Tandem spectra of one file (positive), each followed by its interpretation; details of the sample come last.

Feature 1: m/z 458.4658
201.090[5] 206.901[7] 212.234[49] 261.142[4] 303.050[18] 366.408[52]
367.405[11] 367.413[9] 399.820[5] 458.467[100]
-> Tentative composition C32H60N+. A better scan would help confirm this. Confidence 0.72. Retention 7.5 min. Collision energy 15.
Assigned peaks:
212.234 C14H30N+
366.408 C25H52N+ loss of C7H8
458.467 C32H60N+ (precursor)
Chance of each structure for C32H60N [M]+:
benzyl-didodecyl-methylazanium, CCCCCCCCCCCC[N+](C)(CCCCCCCCCCCC)Cc1ccccc1 (0.32)
benzyl-propyl-di(undecyl)azanium, CCCCCCCCCCC[N+](CCC)(CCCCCCCCCCC)Cc1ccccc1 (0.03)
something else (0.65)

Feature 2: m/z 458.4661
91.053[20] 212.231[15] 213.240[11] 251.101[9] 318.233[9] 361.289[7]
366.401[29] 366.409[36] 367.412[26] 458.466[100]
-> Tentative composition C32H60N+. A better scan would help confirm this. Retention 7.0 min. Collision energy 15.

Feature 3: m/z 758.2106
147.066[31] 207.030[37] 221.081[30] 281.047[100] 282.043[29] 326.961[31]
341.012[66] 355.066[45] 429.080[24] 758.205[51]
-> Likely siloxane background ion. A better scan would help confirm this. Confidence 0.93. Retention 7.2 min. Collision energy 15.

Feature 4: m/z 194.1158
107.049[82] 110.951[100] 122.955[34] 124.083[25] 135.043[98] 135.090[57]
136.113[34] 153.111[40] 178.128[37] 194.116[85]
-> Tentative composition C11H16NO2+. A better scan would help confirm this. Retention 7.5 min. Collision energy 15.

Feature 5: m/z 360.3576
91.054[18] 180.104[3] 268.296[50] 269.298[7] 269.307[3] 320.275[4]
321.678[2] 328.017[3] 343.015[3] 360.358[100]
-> [M]+ of C25H46N; probably Cetalkonium, CCCCCCCCCCCCCCCC[N+](C)(C)Cc1ccccc1 or a near isomer. A better scan would help confirm this. Confidence 0.77. Retention 7.1 min. Collision energy 15.
Assigned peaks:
91.054 C7H7+
268.296 C18H38N+ loss of C7H8
360.358 C25H46N+ (precursor)
Chance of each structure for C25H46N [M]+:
Cetalkonium, CCCCCCCCCCCCCCCC[N+](C)(C)Cc1ccccc1 (0.77)
something else (0.23)

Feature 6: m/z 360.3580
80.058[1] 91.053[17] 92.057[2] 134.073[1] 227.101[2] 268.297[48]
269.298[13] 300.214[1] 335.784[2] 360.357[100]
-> [M]+ of C25H46N; probably Cetalkonium, CCCCCCCCCCCCCCCC[N+](C)(C)Cc1ccccc1 or a near isomer. A better scan would help confirm this. Confidence 0.83. Retention 7.5 min. Collision energy 15.
Assigned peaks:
91.053 C7H7+
268.297 C18H38N+ loss of C7H8
360.357 C25H46N+ (precursor)
Chance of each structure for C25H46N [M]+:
Cetalkonium, CCCCCCCCCCCCCCCC[N+](C)(C)Cc1ccccc1 (0.83)
something else (0.17)

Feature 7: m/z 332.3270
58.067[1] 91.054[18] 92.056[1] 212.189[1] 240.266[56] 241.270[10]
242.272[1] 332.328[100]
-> [M]+ of C23H42N; probably Benzyl-dimethyl-tetradecylammonium, CCCCCCCCCCCCCC[N+](C)(C)Cc1ccccc1 or a near isomer. A better scan would help confirm this. Confidence 0.90. Retention 7.2 min. Collision energy 15.
Assigned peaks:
91.054 C7H7+
240.266 C16H34N+ loss of C7H8
332.328 C23H42N+ (precursor)
Chance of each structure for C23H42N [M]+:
Benzyl-dimethyl-tetradecylammonium, CCCCCCCCCCCCCC[N+](C)(C)Cc1ccccc1 (0.90)
something else (0.10)

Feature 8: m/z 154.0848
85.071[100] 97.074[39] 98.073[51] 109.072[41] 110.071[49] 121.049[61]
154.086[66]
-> Tentative composition C8H12NO2+. A better scan would help confirm this. Retention 7.2 min. Collision energy 15.

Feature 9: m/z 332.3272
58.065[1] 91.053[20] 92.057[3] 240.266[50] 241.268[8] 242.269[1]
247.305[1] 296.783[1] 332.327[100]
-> [M]+ of C23H42N; probably Benzyl-dimethyl-tetradecylammonium, CCCCCCCCCCCCCC[N+](C)(C)Cc1ccccc1 or a near isomer. Class: Benzene and substituted derivatives. A better scan would help confirm this. Confidence 0.90. Retention 7.0 min. Collision energy 15.
Assigned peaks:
91.053 C7H7+
240.266 C16H34N+ loss of C7H8
332.327 C23H42N+ (precursor)
Chance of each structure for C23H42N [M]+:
Benzyl-dimethyl-tetradecylammonium, CCCCCCCCCCCCCC[N+](C)(C)Cc1ccccc1 (0.90)
something else (0.10)

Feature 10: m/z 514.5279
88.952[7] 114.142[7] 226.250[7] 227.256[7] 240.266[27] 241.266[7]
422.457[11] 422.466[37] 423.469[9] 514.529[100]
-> C36H68N+; most likely C36H68N as [M]+. No structure assigned. Class: Benzene and substituted derivatives. A better scan would help confirm this. Confidence 0.81. Retention 7.5 min. Collision energy 15.
Assigned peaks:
226.250 C15H32N+
240.266 C16H34N+
422.466 C29H60N+ loss of C7H8
514.529 C36H68N+ (precursor)
Chance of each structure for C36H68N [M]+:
benzyl-methyl-di(tetradecyl)azanium, CCCCCCCCCCCCCC[N+](C)(CCCCCCCCCCCCCC)Cc1ccccc1 (0.30)
CCCCCCCCCCCCCCC[N+](C)(CCCCCCCCCCCCC)Cc1ccccc1 (in silico) (0.04)
something else (0.66)

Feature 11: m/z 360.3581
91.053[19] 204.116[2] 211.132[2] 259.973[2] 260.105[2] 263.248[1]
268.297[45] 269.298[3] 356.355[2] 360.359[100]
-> [M]+ of C25H46N; probably Cetalkonium, CCCCCCCCCCCCCCCC[N+](C)(C)Cc1ccccc1 or a near isomer. A better scan would help confirm this. Confidence 0.77. Retention 7.3 min. Collision energy 15.
Assigned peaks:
91.053 C7H7+
268.297 C18H38N+ loss of C7H8
360.359 C25H46N+ (precursor)
Chance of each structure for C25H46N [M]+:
Cetalkonium, CCCCCCCCCCCCCCCC[N+](C)(C)Cc1ccccc1 (0.77)
something else (0.23)

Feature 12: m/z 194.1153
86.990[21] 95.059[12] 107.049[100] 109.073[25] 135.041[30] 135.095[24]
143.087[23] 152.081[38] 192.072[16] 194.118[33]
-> Tentative composition C11H16NO2+. A better scan would help confirm this. Much of the strong signal is not assigned to this ion. Retention 7.1 min. Collision energy 15.

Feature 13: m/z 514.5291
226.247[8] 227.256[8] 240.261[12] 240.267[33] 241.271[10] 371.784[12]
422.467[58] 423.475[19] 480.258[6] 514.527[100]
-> Tentative formulas, best first: C36H68N+ 0.16. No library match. Retention 7.0 min. Collision energy 15.

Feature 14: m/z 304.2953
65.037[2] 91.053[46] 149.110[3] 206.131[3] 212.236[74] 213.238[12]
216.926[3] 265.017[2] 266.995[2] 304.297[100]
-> [M]+ of C21H38N; probably Benzododecinium, CCCCCCCCCCCC[N+](C)(C)Cc1ccccc1 or a near isomer. Class: Benzene and substituted derivatives. A better scan would help confirm this. Confidence 0.86. Retention 7.3 min. Collision energy 15.
Assigned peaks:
91.053 C7H7+
212.236 C14H30N+ loss of C7H8
304.297 C21H38N+ (precursor)
Chance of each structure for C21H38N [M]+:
Benzododecinium, CCCCCCCCCCCC[N+](C)(C)Cc1ccccc1 (0.86)
something else (0.14)

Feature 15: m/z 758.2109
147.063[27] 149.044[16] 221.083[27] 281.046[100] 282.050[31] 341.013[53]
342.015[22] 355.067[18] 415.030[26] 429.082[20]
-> Likely siloxane background ion. Confidence 0.95. Retention 7.0 min. Collision energy 15.

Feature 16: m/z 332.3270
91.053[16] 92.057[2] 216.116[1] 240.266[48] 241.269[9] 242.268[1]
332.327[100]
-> [M]+ of C23H42N; probably Benzyl-dimethyl-tetradecylammonium, CCCCCCCCCCCCCC[N+](C)(C)Cc1ccccc1 or a near isomer. Class: Benzene and substituted derivatives. A better scan would help confirm this. Confidence 0.90. Retention 7.2 min. Collision energy 15.
Assigned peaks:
91.053 C7H7+
240.266 C16H34N+ loss of C7H8
332.327 C23H42N+ (precursor)
Chance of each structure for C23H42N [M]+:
Benzyl-dimethyl-tetradecylammonium, CCCCCCCCCCCCCC[N+](C)(C)Cc1ccccc1 (0.90)
something else (0.10)

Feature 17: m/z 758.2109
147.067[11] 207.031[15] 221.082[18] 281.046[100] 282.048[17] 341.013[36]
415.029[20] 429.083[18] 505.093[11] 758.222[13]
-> Likely siloxane background ion. A better scan would help confirm this. Confidence 0.92. Retention 7.0 min. Collision energy 15.

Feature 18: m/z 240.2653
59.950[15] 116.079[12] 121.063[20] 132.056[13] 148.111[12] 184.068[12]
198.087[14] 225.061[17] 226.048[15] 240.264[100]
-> Ion formula C16H34N+; adduct and structure open. May be an in-source fragment. Much of the strong signal is not assigned to this ion. Retention 7.1 min. Collision energy 15.

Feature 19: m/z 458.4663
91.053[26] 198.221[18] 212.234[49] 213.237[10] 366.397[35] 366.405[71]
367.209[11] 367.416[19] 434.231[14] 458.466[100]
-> Tentatively benzyl-didodecyl-methylazanium, CCCCCCCCCCCC[N+](C)(CCCCCCCCCCCC)Cc1ccccc1 or a related isomer (C32H60N, [M]+). A better scan would help confirm this. Confidence 0.62. Retention 7.4 min. Collision energy 15.
Assigned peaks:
91.053 C7H7+
198.221 C13H28N+
212.234 C14H30N+
366.405 C25H52N+ loss of C7H8
458.466 C32H60N+ (precursor)
Chance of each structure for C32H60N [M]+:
benzyl-didodecyl-methylazanium, CCCCCCCCCCCC[N+](C)(CCCCCCCCCCCC)Cc1ccccc1 (0.62)
something else (0.38)

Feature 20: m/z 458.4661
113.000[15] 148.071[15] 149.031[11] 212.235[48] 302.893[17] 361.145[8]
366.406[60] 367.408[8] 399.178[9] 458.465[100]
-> Tentative composition C32H60N+. A better scan would help confirm this. Retention 7.0 min. Collision energy 15.

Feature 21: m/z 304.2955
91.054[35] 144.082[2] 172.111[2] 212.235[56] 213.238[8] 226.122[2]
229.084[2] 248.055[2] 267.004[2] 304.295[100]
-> [M]+ of C21H38N; probably Benzododecinium, CCCCCCCCCCCC[N+](C)(C)Cc1ccccc1 or a near isomer. A better scan would help confirm this. Confidence 0.88. Retention 7.1 min. Collision energy 15.
Assigned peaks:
91.054 C7H7+
212.235 C14H30N+ loss of C7H8
304.295 C21H38N+ (precursor)
Chance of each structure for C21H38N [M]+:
Benzododecinium, CCCCCCCCCCCC[N+](C)(C)Cc1ccccc1 (0.88)
something else (0.12)

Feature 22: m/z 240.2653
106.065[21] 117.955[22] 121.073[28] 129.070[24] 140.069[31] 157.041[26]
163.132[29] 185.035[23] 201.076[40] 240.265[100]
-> Ion formula C16H34N+; adduct and structure open. May be an in-source fragment. Much of the strong signal is not assigned to this ion. Retention 7.1 min. Collision energy 15.

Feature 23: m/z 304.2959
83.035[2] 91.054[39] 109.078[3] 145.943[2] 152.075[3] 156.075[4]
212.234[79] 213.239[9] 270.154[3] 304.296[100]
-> [M]+ of C21H38N; probably Benzododecinium, CCCCCCCCCCCC[N+](C)(C)Cc1ccccc1 or a near isomer. Class: Benzene and substituted derivatives. A better scan would help confirm this. Confidence 0.88. Retention 7.4 min. Collision energy 15.
Assigned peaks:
91.054 C7H7+
212.234 C14H30N+ loss of C7H8
304.296 C21H38N+ (precursor)
Chance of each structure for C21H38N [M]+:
Benzododecinium, CCCCCCCCCCCC[N+](C)(C)Cc1ccccc1 (0.88)
something else (0.12)

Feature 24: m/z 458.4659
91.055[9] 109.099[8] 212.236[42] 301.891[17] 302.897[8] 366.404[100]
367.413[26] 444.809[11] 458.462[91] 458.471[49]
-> Tentative composition C32H60N+. A better scan would help confirm this. Confidence 0.72. Retention 7.2 min. Collision energy 15.
Assigned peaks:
91.055 C7H7+
109.099 C8H13+
212.236 C14H30N+
366.404 C25H52N+ loss of C7H8
458.471 C32H60N+ (precursor)
Chance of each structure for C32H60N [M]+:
benzyl-didodecyl-methylazanium, CCCCCCCCCCCC[N+](C)(CCCCCCCCCCCC)Cc1ccccc1 (0.24)
something else (0.76)

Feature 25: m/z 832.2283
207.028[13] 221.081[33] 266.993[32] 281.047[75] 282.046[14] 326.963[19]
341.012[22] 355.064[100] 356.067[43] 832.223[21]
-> Likely siloxane background ion. Confidence 0.95. Retention 7.1 min. Collision energy 15.

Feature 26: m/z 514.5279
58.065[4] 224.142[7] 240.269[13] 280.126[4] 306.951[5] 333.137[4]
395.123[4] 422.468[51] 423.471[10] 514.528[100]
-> C36H68N+; most likely C36H68N as [M]+. No structure assigned. A better scan would help confirm this. Confidence 0.81. Retention 7.5 min. Collision energy 15.
Assigned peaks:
58.065 C3H8N+
240.269 C16H34N+
422.468 C29H60N+ loss of C7H8
514.528 C36H68N+ (precursor)
Chance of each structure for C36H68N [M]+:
benzyl-methyl-di(tetradecyl)azanium, CCCCCCCCCCCCCC[N+](C)(CCCCCCCCCCCCCC)Cc1ccccc1 (0.30)
CCCCCCCCCCCCCCC[N+](C)(CCCCCCCCCCCCC)Cc1ccccc1 (in silico) (0.04)
something else (0.66)

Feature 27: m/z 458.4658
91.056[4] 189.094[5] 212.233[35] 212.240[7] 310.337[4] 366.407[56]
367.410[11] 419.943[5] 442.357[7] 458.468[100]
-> Tentative composition C32H60N+. A better scan would help confirm this. Retention 7.5 min. Collision energy 15.

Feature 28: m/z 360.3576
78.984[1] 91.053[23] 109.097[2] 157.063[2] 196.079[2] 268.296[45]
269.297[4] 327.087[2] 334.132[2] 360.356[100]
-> [M]+ of C25H46N; probably Cetalkonium, CCCCCCCCCCCCCCCC[N+](C)(C)Cc1ccccc1 or a near isomer. A better scan would help confirm this. Confidence 0.77. Retention 7.1 min. Collision energy 15.
Assigned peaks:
91.053 C7H7+
268.296 C18H38N+ loss of C7H8
Chance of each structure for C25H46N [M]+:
Cetalkonium, CCCCCCCCCCCCCCCC[N+](C)(C)Cc1ccccc1 (0.77)
something else (0.23)

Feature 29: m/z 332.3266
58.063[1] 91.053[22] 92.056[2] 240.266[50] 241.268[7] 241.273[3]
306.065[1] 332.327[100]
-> [M]+ of C23H42N; probably Benzyl-dimethyl-tetradecylammonium, CCCCCCCCCCCCCC[N+](C)(C)Cc1ccccc1 or a near isomer. Class: Benzene and substituted derivatives. A better scan would help confirm this. Confidence 0.90. Retention 7.5 min. Collision energy 15.
Assigned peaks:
91.053 C7H7+
240.266 C16H34N+ loss of C7H8
332.327 C23H42N+ (precursor)
Chance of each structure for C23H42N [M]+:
Benzyl-dimethyl-tetradecylammonium, CCCCCCCCCCCCCC[N+](C)(C)Cc1ccccc1 (0.90)
something else (0.10)

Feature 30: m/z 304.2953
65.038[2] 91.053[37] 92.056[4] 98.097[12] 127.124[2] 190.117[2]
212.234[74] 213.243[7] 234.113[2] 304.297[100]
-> [M]+ of C21H38N; probably Benzododecinium, CCCCCCCCCCCC[N+](C)(C)Cc1ccccc1 or a near isomer. A better scan would help confirm this. Confidence 0.82. Retention 7.2 min. Collision energy 15.
Assigned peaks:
91.053 C7H7+
98.097 C6H12N+
212.234 C14H30N+ loss of C7H8
304.297 C21H38N+ (precursor)
Chance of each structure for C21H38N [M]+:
Benzododecinium, CCCCCCCCCCCC[N+](C)(C)Cc1ccccc1 (0.82)
something else (0.18)

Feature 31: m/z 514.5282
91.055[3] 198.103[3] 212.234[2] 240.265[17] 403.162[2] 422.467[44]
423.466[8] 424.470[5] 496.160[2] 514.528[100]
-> C36H68N+; most likely C36H68N as [M]+. No structure assigned. Class: Benzene and substituted derivatives. A better scan would help confirm this. Confidence 0.85. Retention 7.4 min. Collision energy 15.
Assigned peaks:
91.055 C7H7+
212.234 C14H30N+
240.265 C16H34N+
422.467 C29H60N+ loss of C7H8
514.528 C36H68N+ (precursor)
Chance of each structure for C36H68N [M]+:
benzyl-methyl-di(tetradecyl)azanium, CCCCCCCCCCCCCC[N+](C)(CCCCCCCCCCCCCC)Cc1ccccc1 (0.30)
CCCCCCCCCCCCCCC[N+](C)(CCCCCCCCCCCCC)Cc1ccccc1 (in silico) (0.04)
something else (0.66)

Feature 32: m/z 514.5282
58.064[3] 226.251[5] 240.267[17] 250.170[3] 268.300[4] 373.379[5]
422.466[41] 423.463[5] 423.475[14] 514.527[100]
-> C36H68N+; most likely C36H68N as [M]+. No structure assigned. Class: Benzene and substituted derivatives. A better scan would help confirm this. Confidence 0.81. Retention 7.4 min. Collision energy 15.
Assigned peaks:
58.064 C3H8N+
226.251 C15H32N+
240.267 C16H34N+
268.300 C18H38N+
373.379 C27H49+
422.466 C29H60N+ loss of C7H8
514.527 C36H68N+ (precursor)
Chance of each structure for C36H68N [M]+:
benzyl-methyl-di(tetradecyl)azanium, CCCCCCCCCCCCCC[N+](C)(CCCCCCCCCCCCCC)Cc1ccccc1 (0.30)
CCCCCCCCCCCCCCC[N+](C)(CCCCCCCCCCCCC)Cc1ccccc1 (in silico) (0.04)
something else (0.66)

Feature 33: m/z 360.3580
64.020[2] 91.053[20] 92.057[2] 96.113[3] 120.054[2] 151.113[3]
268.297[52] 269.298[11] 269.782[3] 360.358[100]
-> [M]+ of C25H46N; probably Cetalkonium, CCCCCCCCCCCCCCCC[N+](C)(C)Cc1ccccc1 or a near isomer. Class: Benzene and substituted derivatives. A better scan would help confirm this. Confidence 0.79. Retention 7.5 min. Collision energy 15.
Assigned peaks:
91.053 C7H7+
268.297 C18H38N+ loss of C7H8
360.358 C25H46N+ (precursor)
Chance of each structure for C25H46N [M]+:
Cetalkonium, CCCCCCCCCCCCCCCC[N+](C)(C)Cc1ccccc1 (0.79)
something else (0.21)

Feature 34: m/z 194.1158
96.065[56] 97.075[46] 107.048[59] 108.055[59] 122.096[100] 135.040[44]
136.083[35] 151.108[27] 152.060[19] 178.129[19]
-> Tentative formulas, best first: C11H16NO2+ 0.38. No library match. Retention 7.5 min. Collision energy 15.

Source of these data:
MS platform: Waters SYNAPT G2-S
